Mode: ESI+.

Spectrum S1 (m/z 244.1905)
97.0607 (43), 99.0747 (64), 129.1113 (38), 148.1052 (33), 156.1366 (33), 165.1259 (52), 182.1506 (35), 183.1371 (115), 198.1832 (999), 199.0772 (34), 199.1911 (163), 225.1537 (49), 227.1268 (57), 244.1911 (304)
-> Ion C13H26NO3+, likely [M+H]+ of C13H25NO3; structure open. Observed at 2.8 min.
Annotated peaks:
244.1911: C13H26NO3+ precursor
198.1832: C12H24NO+ (loss of CH2O2)
183.1371: C11H19O2+ (loss of C2H7NO)
165.1259: C11H17O+ (loss of C2H9NO2)

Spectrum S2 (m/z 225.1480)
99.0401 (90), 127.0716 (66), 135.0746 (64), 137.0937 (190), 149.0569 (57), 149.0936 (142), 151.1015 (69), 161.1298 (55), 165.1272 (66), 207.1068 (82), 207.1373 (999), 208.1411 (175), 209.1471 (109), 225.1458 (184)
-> Ion C13H21O3+, likely [M+H]+ of C13H20O3; structure open. Observed at 2.8 min.
Annotated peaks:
225.1458: C13H21O3+ precursor
207.1373: C13H19O2+ (loss of H2O)
165.1272: C11H17O+ (loss of C2H4O2)

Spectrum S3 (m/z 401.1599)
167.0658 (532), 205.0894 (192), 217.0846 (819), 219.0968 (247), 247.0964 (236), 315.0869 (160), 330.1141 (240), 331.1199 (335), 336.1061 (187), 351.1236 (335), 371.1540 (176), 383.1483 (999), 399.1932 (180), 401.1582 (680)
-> Ion formula C22H25O7+; adduct and structure open. Observed at 2.7 min.

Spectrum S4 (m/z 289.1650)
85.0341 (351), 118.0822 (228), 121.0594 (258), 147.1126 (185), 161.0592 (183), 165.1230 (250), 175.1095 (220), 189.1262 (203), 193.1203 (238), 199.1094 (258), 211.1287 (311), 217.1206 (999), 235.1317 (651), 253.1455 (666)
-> Ion C14H25O6+, likely [M+H]+ of C14H24O6; structure open. Observed at 2.6 min.

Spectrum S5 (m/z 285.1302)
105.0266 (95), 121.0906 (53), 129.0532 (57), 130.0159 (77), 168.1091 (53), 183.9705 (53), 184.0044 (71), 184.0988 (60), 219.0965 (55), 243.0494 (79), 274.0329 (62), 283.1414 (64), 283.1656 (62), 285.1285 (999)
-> Ion formula C12H22NaO6+; adduct and structure open. Another ion of the same compound would help confirm this. Observed at 2.7 min.

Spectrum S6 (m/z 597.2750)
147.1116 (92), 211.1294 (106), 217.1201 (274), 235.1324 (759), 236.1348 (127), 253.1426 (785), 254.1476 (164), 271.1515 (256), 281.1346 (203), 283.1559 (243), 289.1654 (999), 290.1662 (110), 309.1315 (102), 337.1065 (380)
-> Ion C26H45O15+, likely [M+H]+ of C26H44O15; structure open. Observed at 2.6 min.
Annotated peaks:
309.1315: C16H21O6+
289.1654: C14H25O6+
281.1346: C15H21O5+
271.1515: C14H23O5+
253.1426: C14H21O4+
235.1324: C14H19O3+
217.1201: C14H17O2+

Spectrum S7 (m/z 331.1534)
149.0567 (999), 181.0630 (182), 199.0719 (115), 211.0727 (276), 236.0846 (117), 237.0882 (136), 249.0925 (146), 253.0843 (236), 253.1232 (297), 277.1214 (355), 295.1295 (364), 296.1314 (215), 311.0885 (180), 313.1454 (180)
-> Tentative composition C19H23O5+. Observed at 2.6 min.
Annotated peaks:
313.1454: C19H21O4+ (loss of H2O)
295.1295: C19H19O3+ (loss of 2 H2O)
277.1214: C19H17O2+ (loss of 3 H2O)
253.1232: C17H17O2+ (loss of C2H6O3)
253.0843: C16H13O3+ (loss of C3H10O2)
249.0925: C17H13O2+ (loss of C2H10O3)
237.0882: C16H13O2+ (loss of C3H10O3)
211.0727: C14H11O2+
181.0630: C13H9O+

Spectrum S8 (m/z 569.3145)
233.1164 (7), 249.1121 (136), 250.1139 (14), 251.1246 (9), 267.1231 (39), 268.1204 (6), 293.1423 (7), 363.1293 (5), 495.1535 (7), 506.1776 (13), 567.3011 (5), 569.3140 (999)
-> [M+Na]+ of C24H50O13, probably dodecaethylene glycol, OCCOCCOCCOCCOCCOCCOCCOCCOCCOCCOCCOCCO. Class: Organooxygen compounds. Another ion of the same compound would help confirm this. Observed at 2.6 min.
Annotated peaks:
569.3140: C24H50NaO13+ precursor
267.1231: C14H19O5+
249.1121: C14H17O4+
233.1164: C14H17O3+

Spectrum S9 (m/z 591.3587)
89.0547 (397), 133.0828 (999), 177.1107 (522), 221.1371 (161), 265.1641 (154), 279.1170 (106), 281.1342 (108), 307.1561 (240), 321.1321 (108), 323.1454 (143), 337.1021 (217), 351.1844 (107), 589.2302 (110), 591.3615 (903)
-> Tentative composition C26H55O14+. Observed at 2.7 min.

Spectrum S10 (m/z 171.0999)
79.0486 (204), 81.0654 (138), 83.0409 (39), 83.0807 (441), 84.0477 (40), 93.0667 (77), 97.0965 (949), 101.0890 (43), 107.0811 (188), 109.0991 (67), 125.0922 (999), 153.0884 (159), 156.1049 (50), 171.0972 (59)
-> Ion formula C9H15O3+; adduct and structure open. A better scan would help confirm this. Much of the strong signal is not assigned to this ion. Observed at 2.8 min.

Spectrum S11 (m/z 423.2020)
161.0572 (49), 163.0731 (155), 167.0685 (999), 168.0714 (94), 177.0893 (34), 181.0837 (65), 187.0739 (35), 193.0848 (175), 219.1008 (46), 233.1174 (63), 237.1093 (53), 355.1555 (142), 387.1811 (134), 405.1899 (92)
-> Tentatively 5,5'-Dimethoxysecoisolariciresinol, COc1cc(CC(CO)C(CO)Cc2cc(OC)c(O)c(OC)c2)cc(OC)c1O (C22H30O8, [M+H]+). Class: Dibenzylbutane lignans. Observed at 2.7 min.
Annotated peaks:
405.1899: C22H29O7+ (loss of H2O)
387.1811: C22H27O6+ (loss of 2 H2O)
355.1555: C21H23O5+ (loss of CH8O3)
237.1093: C13H17O4+
233.1174: C14H17O3+
219.1008: C13H15O3+
193.0848: C11H13O3+
181.0837: C10H13O3+
167.0685: C9H11O3+
163.0731: C10H11O2+
Possible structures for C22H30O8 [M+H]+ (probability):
5,5'-Dimethoxysecoisolariciresinol, COc1cc(CC(CO)C(CO)Cc2cc(OC)c(O)c(OC)c2)cc(OC)c1O, p=0.58
not listed, p=0.42

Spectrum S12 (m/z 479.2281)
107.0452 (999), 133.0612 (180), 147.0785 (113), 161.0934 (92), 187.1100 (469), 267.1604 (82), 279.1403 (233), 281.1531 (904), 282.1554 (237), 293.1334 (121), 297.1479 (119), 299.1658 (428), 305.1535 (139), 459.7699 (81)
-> Ion formula C25H35O9+; adduct and structure open. Class: Diarylheptanoids. Observed at 2.8 min.
Annotated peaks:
297.1479: C19H21O3+
281.1531: C19H21O2+
279.1403: C12H23O7+
267.1604: C15H23O4+
187.1100: C13H15O+
147.0785: C10H11O+

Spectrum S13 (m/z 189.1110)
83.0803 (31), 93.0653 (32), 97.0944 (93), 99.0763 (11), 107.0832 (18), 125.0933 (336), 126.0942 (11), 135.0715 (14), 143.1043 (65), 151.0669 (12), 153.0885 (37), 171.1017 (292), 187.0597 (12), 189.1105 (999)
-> Tentatively Azelaic acid, O=C(O)CCCCCCCC(=O)O (C9H16O4, [M+H]+). Observed at 2.8 min.

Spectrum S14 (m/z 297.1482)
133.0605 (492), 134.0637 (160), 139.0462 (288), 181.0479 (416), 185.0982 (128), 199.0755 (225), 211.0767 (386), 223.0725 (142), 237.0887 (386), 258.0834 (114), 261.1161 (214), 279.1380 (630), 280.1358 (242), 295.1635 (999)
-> Mass differences fit H2O to 279.1380. Observed at 2.7 min.

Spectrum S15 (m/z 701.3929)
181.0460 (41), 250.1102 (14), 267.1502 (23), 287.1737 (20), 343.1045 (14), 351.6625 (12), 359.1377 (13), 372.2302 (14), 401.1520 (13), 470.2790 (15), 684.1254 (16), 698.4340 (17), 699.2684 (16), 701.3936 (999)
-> Tentative composition C30H62NaO16+. Another ion of the same compound would help confirm this. Observed at 2.7 min.

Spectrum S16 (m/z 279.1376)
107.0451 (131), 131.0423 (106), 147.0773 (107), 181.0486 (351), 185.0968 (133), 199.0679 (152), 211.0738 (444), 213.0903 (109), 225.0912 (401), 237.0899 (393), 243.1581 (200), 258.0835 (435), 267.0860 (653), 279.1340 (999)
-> Ion formula C19H19O2+; adduct and structure open. A better scan would help confirm this. Observed at 2.7 min.

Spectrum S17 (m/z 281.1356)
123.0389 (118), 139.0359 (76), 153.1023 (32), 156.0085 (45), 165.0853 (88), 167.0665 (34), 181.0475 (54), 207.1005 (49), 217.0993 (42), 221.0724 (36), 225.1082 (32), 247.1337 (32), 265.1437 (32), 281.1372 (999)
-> Tentative composition C15H21O5+. A better scan would help confirm this. Observed at 2.6 min.

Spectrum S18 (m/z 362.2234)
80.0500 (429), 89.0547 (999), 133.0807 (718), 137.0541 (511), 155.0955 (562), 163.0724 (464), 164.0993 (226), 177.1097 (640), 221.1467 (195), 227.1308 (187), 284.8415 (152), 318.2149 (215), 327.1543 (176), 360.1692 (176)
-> Small ions: 80.0500 C5H6N+. Observed at 2.8 min.

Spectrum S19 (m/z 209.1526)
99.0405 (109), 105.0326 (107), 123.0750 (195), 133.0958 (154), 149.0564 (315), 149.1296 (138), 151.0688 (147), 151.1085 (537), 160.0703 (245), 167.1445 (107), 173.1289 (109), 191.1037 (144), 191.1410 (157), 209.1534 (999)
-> Ion formula C13H21O2+; adduct and structure open. A better scan would help confirm this. Much of the strong signal is not assigned to this ion. Observed at 2.8 min.

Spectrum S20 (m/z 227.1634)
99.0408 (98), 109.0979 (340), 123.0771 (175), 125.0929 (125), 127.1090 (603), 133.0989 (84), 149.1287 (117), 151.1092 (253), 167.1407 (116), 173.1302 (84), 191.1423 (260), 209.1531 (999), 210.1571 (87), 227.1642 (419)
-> Ion formula C13H23O3+; adduct and structure open. A better scan would help confirm this. Observed at 2.8 min.

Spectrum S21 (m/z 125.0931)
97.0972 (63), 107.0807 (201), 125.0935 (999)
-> Tentative composition C6H14NaO+. A better scan would help confirm this. Observed at 2.6 min.

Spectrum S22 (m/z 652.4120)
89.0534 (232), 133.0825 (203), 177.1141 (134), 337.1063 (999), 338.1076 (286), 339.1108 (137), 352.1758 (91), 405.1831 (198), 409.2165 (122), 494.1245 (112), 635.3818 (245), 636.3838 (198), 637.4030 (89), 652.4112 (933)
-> Tentative composition C28H62NO15+. A better scan would help confirm this. Observed at 2.7 min.

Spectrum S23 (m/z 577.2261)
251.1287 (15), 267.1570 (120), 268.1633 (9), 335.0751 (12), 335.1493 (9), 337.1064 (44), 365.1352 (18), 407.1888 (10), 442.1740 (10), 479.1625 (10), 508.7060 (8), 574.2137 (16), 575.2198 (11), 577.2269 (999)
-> Ion C27H38NaO12+, likely [M+Na]+ of C27H38O12; structure open. Class: Lignan glycosides. Another ion of the same compound would help confirm this. Observed at 2.7 min.
Annotated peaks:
365.1352: C20H22NaO5+
335.1493: C18H23O6+
251.1287: C14H19O4+

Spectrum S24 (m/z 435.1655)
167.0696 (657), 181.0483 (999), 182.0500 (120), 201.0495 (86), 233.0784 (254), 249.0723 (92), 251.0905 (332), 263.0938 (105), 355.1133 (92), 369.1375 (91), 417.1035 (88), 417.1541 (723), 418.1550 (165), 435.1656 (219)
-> Tentatively Ciwujiatone, COc1cc(C(=O)C2COC(c3cc(OC)c(O)c(OC)c3)C2CO)cc(OC)c1O (C22H26O9, [M+H]+). Class: Furanoid lignans. Observed at 2.6 min.
Annotated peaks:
417.1541: C22H25O8+ (loss of H2O)
355.1133: C20H19O6+ (loss of C2H8O3)
251.0905: C13H15O5+
249.0723: C13H13O5+
233.0784: C13H13O4+
181.0483: C9H9O4+
167.0696: C9H11O3+
Possible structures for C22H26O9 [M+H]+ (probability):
Ciwujiatone, COc1cc(C(=O)C2COC(c3cc(OC)c(O)c(OC)c3)C2CO)cc(OC)c1O, p=0.56
not listed, p=0.44

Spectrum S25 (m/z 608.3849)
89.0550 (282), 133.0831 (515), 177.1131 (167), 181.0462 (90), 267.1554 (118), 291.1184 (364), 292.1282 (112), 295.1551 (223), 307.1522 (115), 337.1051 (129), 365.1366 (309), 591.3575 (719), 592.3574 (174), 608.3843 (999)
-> Ion formula C26H58NO14+; adduct and structure open. A better scan would help confirm this. Observed at 2.7 min.

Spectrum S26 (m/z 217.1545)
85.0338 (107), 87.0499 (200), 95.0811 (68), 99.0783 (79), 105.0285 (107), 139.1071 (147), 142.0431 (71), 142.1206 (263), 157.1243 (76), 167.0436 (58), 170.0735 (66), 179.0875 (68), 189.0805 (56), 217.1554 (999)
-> Tentative composition C10H21N2O3+. A better scan would help confirm this. Observed at 2.7 min.

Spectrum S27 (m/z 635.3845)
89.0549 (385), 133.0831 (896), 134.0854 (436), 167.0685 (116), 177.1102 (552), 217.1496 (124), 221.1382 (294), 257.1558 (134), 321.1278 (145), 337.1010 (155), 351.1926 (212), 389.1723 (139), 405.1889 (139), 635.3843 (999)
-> Tentative composition C28H59O15+. A better scan would help confirm this. Much of the strong signal is not assigned to this ion. Observed at 2.7 min.

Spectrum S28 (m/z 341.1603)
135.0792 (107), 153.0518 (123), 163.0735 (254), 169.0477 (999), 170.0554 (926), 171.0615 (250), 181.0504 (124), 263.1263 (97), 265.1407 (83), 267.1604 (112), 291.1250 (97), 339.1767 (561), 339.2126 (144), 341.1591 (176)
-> Ion C17H25O7+, likely [M+H]+ of C17H24O7; structure open. Observed at 2.8 min.
Annotated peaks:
341.1591: C17H25O7+ precursor
267.1604: C15H23O4+ (loss of C2H2O3)
265.1407: C15H21O4+ (loss of C2H4O3)
263.1263: C15H19O4+ (loss of C2H6O3)
181.0504: C9H9O4+
169.0477: C8H9O4+
163.0735: C10H11O2+
135.0792: C9H11O+

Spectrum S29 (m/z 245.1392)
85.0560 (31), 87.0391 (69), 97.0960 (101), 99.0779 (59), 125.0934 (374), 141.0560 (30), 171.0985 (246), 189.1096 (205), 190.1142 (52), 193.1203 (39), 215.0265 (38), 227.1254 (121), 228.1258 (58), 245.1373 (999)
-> Tentative composition C12H21O5+. Observed at 2.7 min.

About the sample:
Sample origin: Homo sapiens
Mass spectrometer: maXis
Clinical group: healthy
Material: skin
Dataset: DrugMetabolism
Keywords: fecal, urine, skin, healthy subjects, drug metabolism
